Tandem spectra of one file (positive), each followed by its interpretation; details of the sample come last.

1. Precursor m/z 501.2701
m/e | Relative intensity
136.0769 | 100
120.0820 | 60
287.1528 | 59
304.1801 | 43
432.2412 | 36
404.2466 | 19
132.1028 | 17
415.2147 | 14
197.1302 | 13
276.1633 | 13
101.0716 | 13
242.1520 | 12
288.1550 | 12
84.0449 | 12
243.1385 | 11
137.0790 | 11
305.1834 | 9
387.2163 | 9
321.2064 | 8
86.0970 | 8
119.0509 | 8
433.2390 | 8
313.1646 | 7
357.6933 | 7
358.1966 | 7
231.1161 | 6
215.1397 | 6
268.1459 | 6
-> Small ions: 86.0970 C5H12N+, 84.0449 C4H6NO+. Retention 213 s.

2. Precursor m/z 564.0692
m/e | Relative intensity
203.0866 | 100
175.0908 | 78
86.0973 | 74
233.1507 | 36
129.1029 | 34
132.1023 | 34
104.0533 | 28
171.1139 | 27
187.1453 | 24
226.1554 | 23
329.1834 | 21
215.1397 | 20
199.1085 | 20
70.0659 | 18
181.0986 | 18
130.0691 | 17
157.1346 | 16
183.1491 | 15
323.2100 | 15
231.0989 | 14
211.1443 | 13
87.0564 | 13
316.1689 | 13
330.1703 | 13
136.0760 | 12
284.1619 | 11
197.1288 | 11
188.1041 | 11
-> Small ions: 136.0760 C8H10NO+, 132.1023 C6H14NO2+, 70.0659 C4H8N+. Retention 202 s.

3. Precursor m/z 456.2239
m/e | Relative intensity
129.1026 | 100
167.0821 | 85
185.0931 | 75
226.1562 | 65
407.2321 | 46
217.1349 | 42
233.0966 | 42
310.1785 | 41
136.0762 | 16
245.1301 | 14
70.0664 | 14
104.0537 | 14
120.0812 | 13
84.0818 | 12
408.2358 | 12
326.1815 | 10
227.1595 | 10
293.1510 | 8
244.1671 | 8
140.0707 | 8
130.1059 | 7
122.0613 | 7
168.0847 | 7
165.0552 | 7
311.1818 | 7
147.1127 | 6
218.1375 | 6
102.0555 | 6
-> Small ions: 140.0707 C7H10NO2+, 129.1026 C6H13N2O+, 120.0812 C8H10N+, 102.0555 C4H8NO2+. Retention 201 s.

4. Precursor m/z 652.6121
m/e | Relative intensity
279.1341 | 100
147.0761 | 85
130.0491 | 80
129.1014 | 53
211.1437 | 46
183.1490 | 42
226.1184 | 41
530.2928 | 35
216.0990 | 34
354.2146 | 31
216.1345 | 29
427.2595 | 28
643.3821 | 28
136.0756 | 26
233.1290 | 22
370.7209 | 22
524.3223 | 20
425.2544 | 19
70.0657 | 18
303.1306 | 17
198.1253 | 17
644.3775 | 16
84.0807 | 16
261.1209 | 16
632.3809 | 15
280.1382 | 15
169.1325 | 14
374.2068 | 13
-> Small ions: 136.0756 C8H10NO+, 130.0491 C5H8NO3+, 84.0807 C5H10N+, 70.0657 C4H8N+. Retention 201 s.

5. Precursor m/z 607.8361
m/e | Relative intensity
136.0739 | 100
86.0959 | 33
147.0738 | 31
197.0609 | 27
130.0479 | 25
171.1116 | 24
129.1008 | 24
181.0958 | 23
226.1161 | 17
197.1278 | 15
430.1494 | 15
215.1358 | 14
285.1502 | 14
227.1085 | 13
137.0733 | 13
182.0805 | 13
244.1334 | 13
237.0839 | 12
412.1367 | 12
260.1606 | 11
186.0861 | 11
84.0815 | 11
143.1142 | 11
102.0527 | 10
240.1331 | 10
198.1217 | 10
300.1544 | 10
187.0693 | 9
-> Small ions: 86.0959 C5H12N+, 84.0815 C5H10N+. Retention 196 s.

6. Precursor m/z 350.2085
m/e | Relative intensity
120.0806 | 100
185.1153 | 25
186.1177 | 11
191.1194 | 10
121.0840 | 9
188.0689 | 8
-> [M+H]+ of C18H27N3O4; a weak lead is Ala-Phe-Leu, CC(C)CC(NC(=O)C(Cc1ccccc1)NC(=O)C(C)N)C(=O)O or something close to it. Confidence 0.51. Retention 201 s.
Peaks:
  120.0806 C8H10N+
  185.1153 C10H17O3+
  188.0689 C11H10NO2+

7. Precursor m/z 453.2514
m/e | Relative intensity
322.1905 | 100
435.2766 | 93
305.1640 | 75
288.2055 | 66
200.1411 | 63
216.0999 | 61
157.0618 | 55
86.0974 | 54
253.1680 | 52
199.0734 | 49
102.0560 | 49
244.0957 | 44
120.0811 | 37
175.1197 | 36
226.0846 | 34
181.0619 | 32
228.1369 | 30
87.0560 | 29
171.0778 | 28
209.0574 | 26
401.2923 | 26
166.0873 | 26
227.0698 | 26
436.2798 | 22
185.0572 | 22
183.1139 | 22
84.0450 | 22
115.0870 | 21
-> Small ions: 120.0811 C8H10N+, 115.0870 C5H11N2O+, 84.0450 C4H6NO+. Retention 213 s.

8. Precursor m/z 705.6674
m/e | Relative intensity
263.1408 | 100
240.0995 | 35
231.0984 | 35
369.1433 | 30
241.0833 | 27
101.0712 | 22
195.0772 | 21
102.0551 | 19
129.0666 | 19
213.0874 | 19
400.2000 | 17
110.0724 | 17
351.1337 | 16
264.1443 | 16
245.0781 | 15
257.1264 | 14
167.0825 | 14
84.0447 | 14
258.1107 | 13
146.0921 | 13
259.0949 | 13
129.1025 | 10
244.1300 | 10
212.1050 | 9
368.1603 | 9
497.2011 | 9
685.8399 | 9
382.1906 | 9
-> Small ions: 129.1025 C6H13N2O+, 102.0551 C4H8NO2+, 101.0712 C4H9N2O+, 84.0447 C4H6NO+. Retention 202 s.

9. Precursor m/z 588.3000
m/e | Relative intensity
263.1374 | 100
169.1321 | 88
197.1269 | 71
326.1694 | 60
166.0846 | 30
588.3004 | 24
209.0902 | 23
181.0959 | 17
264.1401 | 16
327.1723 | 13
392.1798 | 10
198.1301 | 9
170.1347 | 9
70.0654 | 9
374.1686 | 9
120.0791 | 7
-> Likely CC(C)C(NC(=O)C1CCCN1)C(=O)NC(CCC(=O)O)C(=O)N1CCCC1C(=O)NC(Cc1ccccc1)C(=O)O or a close isomer (C29H41N5O8, [M+H]+). Likely class: Polypeptides. Confidence 0.80. Retention 197 s.
Structure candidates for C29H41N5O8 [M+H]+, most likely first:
  CC(C)C(NC(=O)C1CCCN1)C(=O)NC(CCC(=O)O)C(=O)N1CCCC1C(=O)NC(Cc1ccccc1)C(=O)O (0.80)
  something else (0.20)
Peaks:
  70.0654 C4H8N+
  120.0791 C8H10N+
  166.0846 C9H12NO2+
  169.1321 C9H17N2O+
  181.0959 C9H13N2O2+
  197.1269 C10H17N2O2+
  209.0902 C10H13N2O3+
  263.1374 C14H19N2O3+
  326.1694 C15H24N3O5+
  374.1686 C19H24N3O5+
  392.1798 C19H26N3O6+
  588.3004 precursor

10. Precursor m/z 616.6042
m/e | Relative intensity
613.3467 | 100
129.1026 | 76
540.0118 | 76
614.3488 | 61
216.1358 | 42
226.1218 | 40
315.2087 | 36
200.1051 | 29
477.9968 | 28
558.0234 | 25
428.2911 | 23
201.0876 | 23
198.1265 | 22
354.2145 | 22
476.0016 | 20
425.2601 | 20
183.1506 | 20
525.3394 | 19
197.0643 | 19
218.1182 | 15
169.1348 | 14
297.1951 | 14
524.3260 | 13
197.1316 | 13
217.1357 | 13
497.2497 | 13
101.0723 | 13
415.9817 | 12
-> Small ions: 129.1026 C6H13N2O+. Retention 204 s.

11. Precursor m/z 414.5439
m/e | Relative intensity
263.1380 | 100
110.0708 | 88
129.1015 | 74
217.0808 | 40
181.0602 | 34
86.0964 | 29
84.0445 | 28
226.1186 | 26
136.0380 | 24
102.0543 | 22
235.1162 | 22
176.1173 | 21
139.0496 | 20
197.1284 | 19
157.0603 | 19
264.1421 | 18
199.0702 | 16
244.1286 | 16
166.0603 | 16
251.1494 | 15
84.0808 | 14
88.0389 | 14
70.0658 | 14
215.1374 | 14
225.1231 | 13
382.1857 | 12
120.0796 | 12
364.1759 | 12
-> Small ions: 120.0796 C8H10N+, 102.0543 C4H8NO2+, 88.0389 C3H6NO2+, 86.0964 C5H12N+, 84.0808 C5H10N+, 84.0445 C4H6NO+, 70.0658 C4H8N+. Retention 199 s.

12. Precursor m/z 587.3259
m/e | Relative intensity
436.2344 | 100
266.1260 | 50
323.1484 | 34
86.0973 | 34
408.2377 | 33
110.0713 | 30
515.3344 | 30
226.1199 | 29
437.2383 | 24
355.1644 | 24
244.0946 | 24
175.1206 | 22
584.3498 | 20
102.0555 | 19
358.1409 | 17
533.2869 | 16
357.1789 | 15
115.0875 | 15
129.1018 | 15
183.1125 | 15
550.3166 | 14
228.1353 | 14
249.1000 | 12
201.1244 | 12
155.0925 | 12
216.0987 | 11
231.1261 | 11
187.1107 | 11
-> Small ions: 102.0555 C4H8NO2+. Retention 215 s.

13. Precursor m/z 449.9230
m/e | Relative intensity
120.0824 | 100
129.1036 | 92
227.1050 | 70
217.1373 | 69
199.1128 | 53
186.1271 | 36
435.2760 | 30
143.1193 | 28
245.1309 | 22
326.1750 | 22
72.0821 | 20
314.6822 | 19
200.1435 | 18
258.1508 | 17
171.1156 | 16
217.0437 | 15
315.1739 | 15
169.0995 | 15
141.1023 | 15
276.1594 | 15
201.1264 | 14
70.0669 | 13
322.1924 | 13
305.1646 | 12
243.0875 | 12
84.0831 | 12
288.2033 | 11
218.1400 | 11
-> Small ions: 171.1156 C13H15+, 141.1023 C7H13N2O+. Retention 210 s.

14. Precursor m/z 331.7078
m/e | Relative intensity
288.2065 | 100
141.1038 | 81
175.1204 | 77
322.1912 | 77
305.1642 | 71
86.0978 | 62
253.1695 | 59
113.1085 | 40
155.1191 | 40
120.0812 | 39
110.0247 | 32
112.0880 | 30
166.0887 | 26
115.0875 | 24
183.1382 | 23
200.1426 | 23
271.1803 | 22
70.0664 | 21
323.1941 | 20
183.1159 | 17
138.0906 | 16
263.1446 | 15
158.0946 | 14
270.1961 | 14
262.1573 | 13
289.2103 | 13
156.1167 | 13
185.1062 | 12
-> Small ions: 120.0812 C8H10N+. Retention 211 s.

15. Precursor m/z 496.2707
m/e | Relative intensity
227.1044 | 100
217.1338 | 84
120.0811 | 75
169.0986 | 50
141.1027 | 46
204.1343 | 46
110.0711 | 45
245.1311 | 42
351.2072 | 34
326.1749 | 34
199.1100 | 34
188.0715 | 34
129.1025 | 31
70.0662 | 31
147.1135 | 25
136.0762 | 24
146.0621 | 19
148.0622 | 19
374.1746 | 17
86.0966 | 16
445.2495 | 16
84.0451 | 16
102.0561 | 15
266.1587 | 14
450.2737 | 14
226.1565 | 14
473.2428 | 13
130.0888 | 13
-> Ion formula probably C26H42NO6S+. This scan alone may not settle the call. Confidence 0.52. Retention 215 s.
Peaks:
  84.0451 C4H6NO+
  86.0966 C5H12N+
  120.0811 C8H10N+
  146.0621 C6H12NOS+
  188.0715 C8H14NO2S+
  199.1100 C14H15O+
  226.1565 C16H20N+
  227.1044 C15H15O2+
  245.1311 C19H17+
  266.1587 C11H24NO6+
  326.1749 C17H28NO3S+
  374.1746 C18H30O6S+•
  445.2495 C22H39NO6S+•

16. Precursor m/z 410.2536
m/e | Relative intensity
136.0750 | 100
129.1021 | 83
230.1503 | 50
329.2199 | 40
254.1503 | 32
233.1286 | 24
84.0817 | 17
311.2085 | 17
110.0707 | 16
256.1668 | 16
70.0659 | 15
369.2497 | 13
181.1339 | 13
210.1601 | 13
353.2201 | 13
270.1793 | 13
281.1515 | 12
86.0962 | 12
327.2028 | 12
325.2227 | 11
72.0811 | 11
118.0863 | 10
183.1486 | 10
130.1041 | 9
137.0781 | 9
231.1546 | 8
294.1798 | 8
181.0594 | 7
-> Small ions: 129.1021 C6H13N2O+, 118.0863 C5H12NO2+, 86.0962 C5H12N+, 72.0811 C4H10N+, 70.0659 C4H8N+. Retention 200 s.

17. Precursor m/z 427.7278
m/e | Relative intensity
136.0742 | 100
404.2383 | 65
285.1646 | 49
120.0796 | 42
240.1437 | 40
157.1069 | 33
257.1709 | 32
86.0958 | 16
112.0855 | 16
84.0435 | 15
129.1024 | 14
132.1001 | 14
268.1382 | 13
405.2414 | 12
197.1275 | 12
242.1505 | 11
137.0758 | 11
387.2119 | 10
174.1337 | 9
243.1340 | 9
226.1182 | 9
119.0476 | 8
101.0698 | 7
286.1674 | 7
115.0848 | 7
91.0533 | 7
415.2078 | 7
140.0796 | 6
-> Small ions: 129.1024 C6H13N2O+, 120.0796 C8H10N+, 115.0848 C5H11N2O+, 101.0698 C4H9N2O+, 91.0533 C7H7+, 86.0958 C5H12N+, 84.0435 C4H6NO+. Retention 197 s.

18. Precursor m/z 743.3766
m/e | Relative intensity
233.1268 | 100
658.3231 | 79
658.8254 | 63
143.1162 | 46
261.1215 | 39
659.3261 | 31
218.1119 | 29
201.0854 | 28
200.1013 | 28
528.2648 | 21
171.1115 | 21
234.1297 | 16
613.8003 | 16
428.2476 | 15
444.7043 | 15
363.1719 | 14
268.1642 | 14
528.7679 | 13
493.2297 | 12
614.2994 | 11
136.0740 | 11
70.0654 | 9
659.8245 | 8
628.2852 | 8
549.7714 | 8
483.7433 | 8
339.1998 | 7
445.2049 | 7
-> Small ions: 70.0654 C4H8N+. Retention 197 s.

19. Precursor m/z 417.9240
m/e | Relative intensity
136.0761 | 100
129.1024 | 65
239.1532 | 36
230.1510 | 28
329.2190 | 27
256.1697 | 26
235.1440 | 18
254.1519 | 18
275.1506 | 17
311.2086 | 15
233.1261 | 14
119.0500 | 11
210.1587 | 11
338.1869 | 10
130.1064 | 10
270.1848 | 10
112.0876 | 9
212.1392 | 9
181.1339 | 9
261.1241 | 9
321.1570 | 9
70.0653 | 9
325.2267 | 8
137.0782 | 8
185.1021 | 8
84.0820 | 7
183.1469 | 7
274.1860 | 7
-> Small ions: 136.0761 C8H10NO+, 129.1024 C6H13N2O+, 70.0653 C4H8N+. Retention 217 s.

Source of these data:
Organism: Mus musculus
MS platform: impact
This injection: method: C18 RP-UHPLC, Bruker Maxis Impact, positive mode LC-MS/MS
Tags: GNPS, Metabolomics, mus musculus
